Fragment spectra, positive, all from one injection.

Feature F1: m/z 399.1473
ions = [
    (399.148, 62, "C20H23N4O3S+ (precursor)"),
    (359.139, 10),
    (358.142, 24),
    (357.137, 100, "C18H21N4O2S+ (loss of C2H2O)"),
    (294.181, 5),
    (293.172, 23, "C18H21N4+"),
    (245.102, 7, "C12H13N4O2+"),
    (244.095, 36, "C14H14NO3+"),
    (230.072, 7),
    (229.071, 37, "C11H9N4O2+"),
    (213.116, 6, "C9H17N4S+"),
    (212.105, 12),
    (204.042, 9),
    (203.092, 24, "C10H11N4O+"),
    (202.085, 12, "C12H12NO2+"),
    (198.089, 12),
    (171.103, 12),
    (170.095, 29, "C12H12N+"),
    (169.088, 9),
    (155.073, 5),
    (124.086, 9, "C6H10N3+"),
    (123.080, 12, "C8H11O+")
]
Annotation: Likely formula C20H22N4O3S ([M+H]+, ion C20H23N4O3S+). Observed at 5.0 min.
Chance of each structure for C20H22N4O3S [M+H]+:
  CC(=O)c1cc(C)n(-c2ccc(S(=O)(=O)Nc3nc(C)cc(C)n3)cc2)c1C (in silico), p=0.17
  none of these, p=0.83

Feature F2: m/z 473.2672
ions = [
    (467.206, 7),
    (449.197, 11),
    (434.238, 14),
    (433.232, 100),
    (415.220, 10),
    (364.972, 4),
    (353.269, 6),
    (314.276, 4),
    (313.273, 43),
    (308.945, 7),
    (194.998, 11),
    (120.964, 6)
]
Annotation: Ion formula probably C22H43NaO7P+. Another ion of the same compound would help confirm this. Observed at 6.9 min.

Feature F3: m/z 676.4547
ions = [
    (676.456, 14, "C35H67NO9P+ (precursor)"),
    (348.286, 11, "C22H38NO2+"),
    (185.074, 10),
    (184.072, 100, "C5H15NO4P+")
]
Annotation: Likely formula C35H66NO9P ([M+H]+, ion C35H67NO9P+). Likely class: Glycerophospholipids. Observed at 8.2 min.

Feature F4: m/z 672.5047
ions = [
    (654.492, 5, "C37H68NO8+ (loss of H2O)"),
    (493.446, 4),
    (492.440, 16, "C31H58NO3+"),
    (476.442, 4, "C31H58NO2+"),
    (475.433, 5),
    (474.429, 19, "C31H56NO2+"),
    (462.430, 6, "C30H56NO2+"),
    (281.265, 3),
    (280.263, 15, "C18H34NO+"),
    (263.255, 23),
    (262.252, 100, "C18H32N+"),
    (251.256, 3),
    (250.252, 13, "C17H32N+"),
    (248.237, 4, "C17H30N+"),
    (245.227, 3),
    (233.226, 4, "C17H29+"),
    (230.212, 5, "C13H28NO2+")
]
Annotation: Probably HexCer 31:2;O3, C37H69NO9, as [M+H]+. Observed at 9.1 min.

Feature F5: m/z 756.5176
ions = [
    (599.492, 9),
    (598.491, 42),
    (597.488, 100, "C39H65O4+"),
    (337.274, 4),
    (317.246, 7, "C21H33O2+"),
    (306.278, 3),
    (263.235, 4),
    (261.219, 6, "C18H29O+"),
    (184.072, 75, "C5H15NO4P+"),
    (135.115, 3)
]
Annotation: A weak lead: PE 36:4;O, C41H74NO9P, [M+H]+. Observed at 9.1 min.

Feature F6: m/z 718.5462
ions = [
    (578.526, 5),
    (577.521, 6),
    (558.506, 5, "C33H68NO5+"),
    (557.497, 15),
    (556.493, 53, "C33H66NO5+"),
    (540.490, 8),
    (539.488, 39),
    (538.483, 100, "C33H64NO4+"),
    (521.475, 8),
    (520.469, 23, "C33H62NO3+"),
    (502.461, 4),
    (299.276, 7),
    (298.273, 22, "C18H36NO2+"),
    (284.262, 6),
    (281.267, 9),
    (280.262, 36, "C18H34NO+"),
    (266.246, 8, "C17H32NO+"),
    (263.240, 8),
    (262.250, 21, "C18H32N+"),
    (258.242, 8, "C15H32NO2+"),
    (245.227, 4, "C18H29+"),
    (184.072, 4)
]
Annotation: A weak lead: HexCer 33:1;O4, C39H75NO10, [M+H]+. Observed at 9.4 min.

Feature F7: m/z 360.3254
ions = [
    (360.325, 31, "C24H42NO+ (precursor)"),
    (256.263, 8, "C16H34NO+"),
    (122.096, 18, "C8H12N+"),
    (106.071, 9),
    (105.069, 100, "C8H9+")
]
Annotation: [M+H]+ of C24H41NO; probably C16 0 N-Acyl 2-phenylethylamine, CCCCCCCCCCCCCCCC(=O)NCCc1ccccc1 or a near isomer. Likely class: Fatty Acyls. Observed at 9.4 min.
Chance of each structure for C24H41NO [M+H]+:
  C16 0 N-Acyl 2-phenylethylamine, CCCCCCCCCCCCCCCC(=O)NCCc1ccccc1, p=0.80
  none of these, p=0.20

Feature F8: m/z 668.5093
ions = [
    (668.509, 7),
    (666.503, 5),
    (665.497, 8),
    (506.458, 9),
    (491.464, 3),
    (490.458, 6, "C32H60NO2+"),
    (489.449, 6),
    (488.446, 16, "C32H58NO2+"),
    (476.448, 4),
    (280.264, 10),
    (264.262, 3),
    (263.255, 20),
    (262.252, 100, "C18H32N+"),
    (250.252, 12, "C17H32N+"),
    (245.225, 4),
    (244.225, 5, "C14H30NO2+")
]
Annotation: A weak lead: HexCer 32:3;O2, C38H69NO8, [M+H]+. Observed at 9.4 min.

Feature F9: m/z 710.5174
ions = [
    (710.519, 100, "C38H73NNaO9+ (precursor)"),
    (599.502, 1),
    (574.495, 2),
    (573.488, 16, "C37H65O4+"),
    (317.244, 1),
    (313.272, 1, "C19H37O3+"),
    (304.263, 2, "C20H34NO+"),
    (261.222, 2),
    (239.237, 1, "C16H31O+"),
    (135.118, 1)
]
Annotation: A weak lead: HexCer 32:1;O3, C38H73NO9, [M+Na]+. Another ion of the same compound would help confirm this. Observed at 9.5 min.

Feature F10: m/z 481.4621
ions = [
    (464.454, 14),
    (463.451, 42, "C31H59O2+ (loss of H2O)"),
    (281.246, 4),
    (254.219, 14),
    (253.215, 100, "C16H29O2+"),
    (237.219, 3),
    (219.210, 5, "C16H27+"),
    (211.204, 11, "C14H27O+"),
    (135.115, 4, "C10H15+"),
    (121.100, 3),
    (109.101, 4),
    (95.086, 4)
]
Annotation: Likely formula C31H60O3 ([M+H]+, ion C31H61O3+). Likely class: Fatty Acyls. Observed at 10.6 min.
Chance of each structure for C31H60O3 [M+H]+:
  25-hydroxyhentriacontane-14,16-dione, CCCCCCCCCCCCCC(=O)CC(=O)CCCCCCCCC(O)CCCCCC, p=0.08
  CCCCCCCCCCCCCC(=O)CC(=O)CCCCCCCCCCCC(O)CCC (in silico), p=0.03
  none of these, p=0.89

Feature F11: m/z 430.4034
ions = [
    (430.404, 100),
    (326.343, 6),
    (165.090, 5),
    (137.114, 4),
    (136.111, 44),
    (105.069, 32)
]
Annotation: Tentative formulas, best first: C29H52NO+ (score 0.48, explains 43%). Small ions: 136.111 C9H14N+, 105.069 C8H9+. Observed at 11.0 min.

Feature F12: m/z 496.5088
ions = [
    (479.496, 5),
    (478.498, 16, "C32H64NO+ (loss of H2O)"),
    (286.310, 6, "C18H40NO+"),
    (269.302, 21),
    (268.299, 100, "C18H38N+"),
    (229.234, 5),
    (228.231, 26, "C14H30NO+")
]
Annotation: Tentatively N-(3-hydroxyoctadecan-2-yl)tetradecanamide, CCCCCCCCCCCCCCCC(O)C(C)NC(=O)CCCCCCCCCCCCC or a related isomer (C32H65NO2, [M+H]+). Observed at 11.5 min.
Chance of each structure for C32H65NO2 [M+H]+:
  N-(3-hydroxyoctadecan-2-yl)tetradecanamide, CCCCCCCCCCCCCCCC(O)C(C)NC(=O)CCCCCCCCCCCCC, p=0.70
  N-(3-hydroxyoctadecyl)tetradecanamide, CCCCCCCCCCCCCCCC(O)CCNC(=O)CCCCCCCCCCCCC, p=0.04
  none of these, p=0.26

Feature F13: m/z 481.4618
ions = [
    (465.456, 3),
    (464.453, 17),
    (463.451, 42, "C31H59O2+ (loss of H2O)"),
    (254.219, 19),
    (253.215, 100, "C16H29O2+"),
    (237.219, 7, "C16H29O+"),
    (219.210, 6, "C16H27+"),
    (212.207, 3),
    (211.204, 9, "C14H27O+"),
    (135.115, 3),
    (109.101, 7, "C8H13+"),
    (95.085, 8, "C7H11+")
]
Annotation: Likely formula C31H60O3 ([M+H]+, ion C31H61O3+). Likely class: Fatty Acyls. Observed at 11.6 min.
Chance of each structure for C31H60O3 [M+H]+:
  25-hydroxyhentriacontane-14,16-dione, CCCCCCCCCCCCCC(=O)CC(=O)CCCCCCCCC(O)CCCCCC, p=0.08
  CCCCCCCCCCCCCC(=O)CC(=O)CCCCCCCCCCCC(O)CCC (in silico), p=0.03
  none of these, p=0.89

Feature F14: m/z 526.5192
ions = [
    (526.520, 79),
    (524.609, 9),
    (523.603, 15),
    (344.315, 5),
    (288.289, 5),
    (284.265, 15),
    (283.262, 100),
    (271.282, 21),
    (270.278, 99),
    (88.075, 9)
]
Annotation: Tentative formulas, best first: C33H68NO3+ (score 0.65, explains 64%). If right, neutral C33H67NO3, [M+H]+. Under C33H68NO3+: peaks explained: 344.315 C20H42NO3+, 288.289 C17H38NO2+, 283.262 C18H35O2+, 270.278 C17H36NO+, 88.075 C4H10NO+. Observed at 12.4 min.

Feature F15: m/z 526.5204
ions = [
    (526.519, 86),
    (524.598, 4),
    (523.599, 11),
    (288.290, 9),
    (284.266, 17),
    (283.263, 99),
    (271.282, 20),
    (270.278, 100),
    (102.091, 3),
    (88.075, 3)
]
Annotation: Tentative formulas, best first: C33H68NO3+ (score 0.77, explains 63%). If right, neutral C33H67NO3, [M+H]+. Under C33H68NO3+: assigned ions: 288.290 C17H38NO2+, 283.263 C18H35O2+, 270.278 C17H36NO+. Observed at 12.8 min.

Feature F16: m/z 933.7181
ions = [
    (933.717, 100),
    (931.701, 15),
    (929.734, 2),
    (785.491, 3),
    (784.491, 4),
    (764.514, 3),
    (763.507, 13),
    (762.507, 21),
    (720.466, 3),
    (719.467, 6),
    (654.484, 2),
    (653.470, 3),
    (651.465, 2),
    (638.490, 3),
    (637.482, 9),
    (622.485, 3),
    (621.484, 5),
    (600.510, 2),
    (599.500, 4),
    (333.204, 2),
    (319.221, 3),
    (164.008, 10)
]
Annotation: Ion formula probably C57H98NaO8+. A better scan would help confirm this. Observed at 13.1 min.

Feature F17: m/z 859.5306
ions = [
    (856.505, 4),
    (601.514, 8, "C39H69O4+"),
    (600.505, 39),
    (599.503, 100, "C39H67O4+"),
    (597.487, 4, "C39H65O4+"),
    (574.492, 3),
    (573.491, 3),
    (337.273, 6, "C21H37O3+"),
    (284.022, 4),
    (283.017, 25, "C8H12O9P+"),
    (263.237, 9, "C18H31O+")
]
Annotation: A weak lead: PI 36:4, C45H79O13P, [M+H]+. Observed at 13.2 min.

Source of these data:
Source given for the study: food metagenome
Instrument: maXis
Material: food and beverage
Method: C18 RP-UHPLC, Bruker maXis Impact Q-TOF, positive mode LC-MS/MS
Extract: ethanol
Project: Global Foodomics dataset 3500
Tags: food
